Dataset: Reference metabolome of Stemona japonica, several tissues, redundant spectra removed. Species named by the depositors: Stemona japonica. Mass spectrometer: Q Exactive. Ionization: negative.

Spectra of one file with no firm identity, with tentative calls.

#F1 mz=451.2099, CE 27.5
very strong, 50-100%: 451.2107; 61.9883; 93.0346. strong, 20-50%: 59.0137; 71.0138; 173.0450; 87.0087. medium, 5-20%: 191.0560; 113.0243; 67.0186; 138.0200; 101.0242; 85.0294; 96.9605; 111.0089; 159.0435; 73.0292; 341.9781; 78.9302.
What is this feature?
By mass alone: 113.0243 C5H5O3-, 111.0089 C5H3O3-, 101.0242 C4H5O3-, 93.0346 C6H5O-, 87.0087 C3H3O3-, 85.0294 C4H5O2-, 73.0292 C3H5O2-, 71.0138 C3H3O2-, 67.0186 C4H3O-, 59.0137 C2H3O2-. Commonly read as 113.0243 (hexuronic acid or hexose fragment), 93.0346 (phenolate), though other structures fit.

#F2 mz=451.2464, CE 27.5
very strong, 50-100%: 171.1390 [C10H19O2-]; 78.9590 [O3P-]. strong, 20-50%: 152.9958 [C3H6O5P-]; 143.1077 [C8H15O2-]; 307.1314 [C13H24O6P-]. medium, 5-20%: 325.1422 [C13H26O7P-]; 451.2456 [C21H40O8P- (precursor)]; 279.0996 [C11H20O6P-]; 96.9696 [H2O4P-].
What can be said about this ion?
Tentative composition C21H40O8P-. Likely class: Glycerophospholipids. Estimated probability 0.90.

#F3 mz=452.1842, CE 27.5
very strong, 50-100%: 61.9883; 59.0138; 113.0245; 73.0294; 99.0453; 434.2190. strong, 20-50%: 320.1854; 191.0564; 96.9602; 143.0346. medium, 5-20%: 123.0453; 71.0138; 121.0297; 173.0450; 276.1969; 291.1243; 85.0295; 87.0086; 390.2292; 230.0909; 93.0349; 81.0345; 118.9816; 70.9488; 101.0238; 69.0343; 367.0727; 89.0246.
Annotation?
By mass alone: 123.0453 C7H7O2-, 113.0245 C5H5O3-, 99.0453 C5H7O2-, 93.0349 C6H5O-, 89.0246 C3H5O3-, 87.0086 C3H3O3-, 85.0295 C4H5O2-, 81.0345 C5H5O-, 73.0294 C3H5O2-, 71.0138 C3H3O2-, 69.0343 C4H5O-, 59.0138 C2H3O2-. Commonly read as 113.0245 (hexuronic acid or hexose fragment), though other structures fit.

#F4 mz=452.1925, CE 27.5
very strong, 50-100%: 127.0401 [C6H7O3-]; 100.0768 [C5H10NO-]; 452.1949 [C22H30NO9- (precursor)]; 152.0479 [C8H8O3-•]; 112.0166 [C5H4O3-•]. strong, 20-50%: 286.1811 [C18H24NO2-]; 167.0715 [C9H11O3-]; 59.0137 [C2H3O2-]; 202.1237 [C13H16NO-]; 330.1709 [C19H24NO4-]; 314.1760 [C19H24NO3-]; 117.0712 [C9H9-]; 234.1498 [C14H20NO2-]; 262.1448 [C15H20NO3-]; 93.0346 [C6H5O-]; 173.0969 [C12H13O-]. medium, 5-20%: 223.1211 [C12H17NO3-•]; 155.0349 [C7H7O4-]; 144.0064 [C5H4O5-•]; 173.0460 [C7H9O5-]; 55.0187 [C3H3O-]; 61.9883; 278.1002; 346.2009; 71.0138 [C3H3O2-]; 175.0500; 94.0381; 124.0530 [C7H8O2-•].
What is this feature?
Tentative composition C22H30NO9-. Estimated probability 0.58.

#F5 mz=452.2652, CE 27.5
very strong, 50-100%: 59.0138 [C2H3O2-]. medium, 5-20%: 434.2180; 113.0245 [C5H5O3-]; 73.0295 [C3H5O2-].
Best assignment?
Tentative composition C24H38NO7-. Estimated probability 0.79.
Ranked candidates for C24H39NO7 [M-H]-: Delcosine, CCN1CC2(COC)CCC(O)C34C5CC6C(OC)CC(O)(C5C6O)C(O)(C(OC)C23)C14 5%; Gigactonine, CCN1CC2(CO)CCC(O)C34C5CC6C(OC)CC(O)(C5C6OC)C(O)(C(OC)C23)C14 5%; not listed 90%

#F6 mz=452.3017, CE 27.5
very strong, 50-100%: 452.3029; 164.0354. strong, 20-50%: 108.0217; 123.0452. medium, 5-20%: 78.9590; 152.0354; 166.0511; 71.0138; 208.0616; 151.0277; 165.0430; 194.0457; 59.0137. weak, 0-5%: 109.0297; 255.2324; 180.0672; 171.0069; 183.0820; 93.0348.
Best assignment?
Ranked ion formulas (unconfirmed): C25H42NO6- (score 0.87, explains 87%). If C25H42NO6-: main product ions: 255.2324 C16H31O2-, 208.0616 C10H10NO4-, 194.0457 C9H8NO4-, 183.0820 C13H11O-, 180.0672 C9H10NO3-, 166.0511 C8H8NO3-, 164.0354 C8H6NO3-, 152.0354 C7H6NO3-, 123.0452 C7H7O2-, 109.0297 C6H5O2-, 93.0348 C6H5O-, 71.0138 C3H3O2-, 59.0137 C2H3O2-.

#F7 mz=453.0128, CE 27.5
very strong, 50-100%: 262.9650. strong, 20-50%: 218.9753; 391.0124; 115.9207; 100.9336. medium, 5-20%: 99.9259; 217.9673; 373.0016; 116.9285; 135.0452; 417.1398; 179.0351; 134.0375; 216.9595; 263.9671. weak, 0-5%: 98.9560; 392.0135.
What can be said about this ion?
Likely inorganic or metal-containing ion. Estimated probability 0.80.

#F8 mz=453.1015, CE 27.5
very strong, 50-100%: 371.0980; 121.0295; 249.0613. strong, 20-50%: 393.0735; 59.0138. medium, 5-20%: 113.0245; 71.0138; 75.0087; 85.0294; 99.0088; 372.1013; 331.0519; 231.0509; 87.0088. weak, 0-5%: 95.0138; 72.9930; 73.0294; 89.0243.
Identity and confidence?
By mass alone: 113.0245 C5H5O3-, 99.0088 C4H3O3-, 87.0088 C3H3O3-, 85.0294 C4H5O2-, 75.0087 C2H3O3-, 71.0138 C3H3O2-, 59.0138 C2H3O2-. Commonly read as 113.0245 (hexuronic acid or hexose fragment), though other structures fit.

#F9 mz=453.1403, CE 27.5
very strong, 50-100%: 177.0556 [C10H9O3-]; 162.0322 [C9H6O3-•].
Best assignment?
Tentative composition C21H25O11-. Estimated probability 0.69.

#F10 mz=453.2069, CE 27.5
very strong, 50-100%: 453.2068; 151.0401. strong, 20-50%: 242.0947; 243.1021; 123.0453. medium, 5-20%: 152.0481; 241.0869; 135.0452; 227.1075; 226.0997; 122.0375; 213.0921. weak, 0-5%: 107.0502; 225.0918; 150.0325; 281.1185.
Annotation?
Ranked ion formulas (unconfirmed): C30H29O4- (score 0.87, explains 100%). Top candidate: [M-H]- of C30H30O4. If C30H29O4-: peaks explained: 281.1185 C18H17O3-, 243.1021 C15H15O3-, 241.0869 C15H13O3-, 227.1075 C15H15O2-, 225.0918 C15H13O2-, 213.0921 C14H13O2-, 151.0401 C8H7O3-, 135.0452 C8H7O2-, 123.0453 C7H7O2-, 107.0502 C7H7O-.

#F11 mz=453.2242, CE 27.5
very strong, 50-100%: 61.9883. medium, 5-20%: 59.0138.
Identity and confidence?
Ranked ion formulas (unconfirmed): C22H33N2O8- (score 0.83, explains 88%). By mass alone: 59.0138 C2H3O2-.

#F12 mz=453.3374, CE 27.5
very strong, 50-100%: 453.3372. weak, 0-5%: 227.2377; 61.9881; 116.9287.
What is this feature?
Tentative composition C30H45O3-.

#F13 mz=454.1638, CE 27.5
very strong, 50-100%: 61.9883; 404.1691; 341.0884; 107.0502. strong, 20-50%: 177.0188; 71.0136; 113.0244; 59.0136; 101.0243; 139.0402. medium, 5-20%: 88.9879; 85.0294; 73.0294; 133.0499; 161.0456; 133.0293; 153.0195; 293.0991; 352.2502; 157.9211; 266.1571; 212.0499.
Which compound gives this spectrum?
By mass alone: 161.0456 C6H9O5-, 139.0402 C7H7O3-, 113.0244 C5H5O3-, 107.0502 C7H7O-, 101.0243 C4H5O3-, 85.0294 C4H5O2-, 73.0294 C3H5O2-, 71.0136 C3H3O2-, 59.0136 C2H3O2-. Commonly read as 113.0244 (hexuronic acid or hexose fragment), though other structures fit.

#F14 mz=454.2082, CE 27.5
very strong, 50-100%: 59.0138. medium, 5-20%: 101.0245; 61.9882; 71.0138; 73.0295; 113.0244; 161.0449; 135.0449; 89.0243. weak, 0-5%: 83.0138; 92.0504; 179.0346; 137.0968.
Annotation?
Ranked ion formulas (unconfirmed): C22H32NO9- (score 0.90, explains 84%). If C22H32NO9-: fragment formulas: 179.0346 C9H7O4-, 161.0449 C6H9O5-, 137.0968 C9H13O-, 135.0449 C8H7O2-, 113.0244 C5H5O3-, 101.0245 C4H5O3-, 92.0504 C6H6N-, 89.0243 C3H5O3-, 83.0138 C4H3O2-, 73.0295 C3H5O2-, 71.0138 C3H3O2-, 59.0138 C2H3O2-.

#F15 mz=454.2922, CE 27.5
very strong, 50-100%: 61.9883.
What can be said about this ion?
Ranked ion formulas (unconfirmed): C23H40N3O6- (score 0.74, explains 70%).
